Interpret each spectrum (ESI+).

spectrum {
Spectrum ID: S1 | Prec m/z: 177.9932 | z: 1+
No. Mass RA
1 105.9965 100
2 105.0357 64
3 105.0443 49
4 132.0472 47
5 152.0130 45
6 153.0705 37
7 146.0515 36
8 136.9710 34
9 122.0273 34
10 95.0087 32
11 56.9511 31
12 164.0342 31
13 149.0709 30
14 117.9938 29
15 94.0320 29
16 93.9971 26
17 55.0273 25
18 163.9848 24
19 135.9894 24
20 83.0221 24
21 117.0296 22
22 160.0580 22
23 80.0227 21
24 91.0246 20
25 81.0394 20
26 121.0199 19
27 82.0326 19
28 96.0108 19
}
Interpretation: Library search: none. Formula: undetermined. Observed at 1.4 min.

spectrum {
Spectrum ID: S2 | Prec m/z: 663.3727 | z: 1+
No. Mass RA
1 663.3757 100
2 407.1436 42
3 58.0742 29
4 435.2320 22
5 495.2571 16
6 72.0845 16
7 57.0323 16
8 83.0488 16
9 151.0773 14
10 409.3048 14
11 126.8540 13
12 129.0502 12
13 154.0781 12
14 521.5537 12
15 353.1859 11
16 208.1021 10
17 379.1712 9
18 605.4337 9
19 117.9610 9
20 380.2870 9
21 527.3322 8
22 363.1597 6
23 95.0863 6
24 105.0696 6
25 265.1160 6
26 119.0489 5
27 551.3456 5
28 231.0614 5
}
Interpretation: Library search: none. Formula: undetermined. By mass alone: 105.0696 C8H9+, 95.0863 C7H11+, 57.0323 C3H5O+. Observed at 3.1 min.

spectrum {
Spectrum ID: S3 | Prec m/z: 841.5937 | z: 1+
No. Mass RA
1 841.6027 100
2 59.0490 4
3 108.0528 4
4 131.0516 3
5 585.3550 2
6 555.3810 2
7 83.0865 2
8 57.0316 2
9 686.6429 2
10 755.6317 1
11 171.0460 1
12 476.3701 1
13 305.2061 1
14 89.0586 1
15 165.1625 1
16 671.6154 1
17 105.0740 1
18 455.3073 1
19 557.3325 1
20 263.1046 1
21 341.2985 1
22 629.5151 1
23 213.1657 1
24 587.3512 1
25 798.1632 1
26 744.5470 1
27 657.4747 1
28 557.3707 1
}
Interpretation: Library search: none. Formula: undetermined. By mass alone: 89.0586 C4H9O2+, 83.0865 C6H11+, 59.0490 C3H7O+. Observed at 3.5 min.

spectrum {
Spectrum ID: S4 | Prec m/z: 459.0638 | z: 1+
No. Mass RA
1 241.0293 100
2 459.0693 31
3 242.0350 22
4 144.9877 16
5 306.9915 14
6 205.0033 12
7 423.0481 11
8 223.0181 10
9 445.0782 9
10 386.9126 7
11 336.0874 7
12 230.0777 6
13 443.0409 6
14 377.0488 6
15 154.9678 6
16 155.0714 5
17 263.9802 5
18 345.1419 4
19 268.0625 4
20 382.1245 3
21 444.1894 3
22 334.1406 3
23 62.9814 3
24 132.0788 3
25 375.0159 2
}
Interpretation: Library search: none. Formula candidates: C24H15N2O6S+, score 0.21. Observed at 0.4 min.

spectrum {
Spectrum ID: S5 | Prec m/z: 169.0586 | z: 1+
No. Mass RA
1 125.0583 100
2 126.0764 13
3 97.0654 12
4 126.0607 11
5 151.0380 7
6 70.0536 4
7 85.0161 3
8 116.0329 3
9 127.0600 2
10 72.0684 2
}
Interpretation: Best ion formula, uncertain: C7H9N2O3+. A better scan would help confirm this. Observed at 0.6 min.

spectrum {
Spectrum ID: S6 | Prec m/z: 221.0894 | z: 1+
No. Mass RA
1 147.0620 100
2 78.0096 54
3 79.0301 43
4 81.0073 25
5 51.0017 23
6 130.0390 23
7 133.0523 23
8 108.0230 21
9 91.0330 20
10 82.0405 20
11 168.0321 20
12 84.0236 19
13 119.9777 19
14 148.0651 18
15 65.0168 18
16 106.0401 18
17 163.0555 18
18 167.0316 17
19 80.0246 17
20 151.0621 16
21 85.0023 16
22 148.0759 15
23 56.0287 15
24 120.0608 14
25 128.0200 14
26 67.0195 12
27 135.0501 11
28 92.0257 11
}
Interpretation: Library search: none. Formula candidates: C9H12F3N2O+, score 0.11. Observed at 1.0 min.

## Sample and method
Source: Antarctic bacteria
Instrument: Agilent QTOF
Preparation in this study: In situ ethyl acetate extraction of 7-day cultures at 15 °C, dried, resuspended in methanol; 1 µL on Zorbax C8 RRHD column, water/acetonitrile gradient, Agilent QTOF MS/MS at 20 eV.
Medium: R2YE
Treatment: untreated control
Dataset: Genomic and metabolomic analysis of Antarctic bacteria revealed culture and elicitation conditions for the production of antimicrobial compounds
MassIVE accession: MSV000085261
